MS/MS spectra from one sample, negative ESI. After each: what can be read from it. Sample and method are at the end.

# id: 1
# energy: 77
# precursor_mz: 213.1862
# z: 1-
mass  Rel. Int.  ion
114.9364  1
169.1595  1  C11H21O- loss of C2H4O
213.1862  100  precursor
END
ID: C13H25O2-; most likely C13H26O2 as [M-H]-. No structure assigned. RT = 51 s

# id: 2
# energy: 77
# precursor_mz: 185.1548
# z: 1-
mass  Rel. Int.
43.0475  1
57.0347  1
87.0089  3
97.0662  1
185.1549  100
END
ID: Composition C11H21O2-; not identified further. RT = 51 s

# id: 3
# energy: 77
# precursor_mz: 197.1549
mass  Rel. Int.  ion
59.0139  3  C2H3O2-
104.9226  2
153.1285  3  C10H17O- loss of C2H4O
197.1548  100  precursor
END
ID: C12H21O2-; most likely C12H22O2 as [M-H]-. No structure assigned. RT = 50 s

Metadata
Sample origin: Escherichia coli
MS platform: Thermo Orbitrap Exploris 240
Sample: material: bacterial cell pellet; strain: clinical isolate; dose: 4x MIC; time: 2 h
Project: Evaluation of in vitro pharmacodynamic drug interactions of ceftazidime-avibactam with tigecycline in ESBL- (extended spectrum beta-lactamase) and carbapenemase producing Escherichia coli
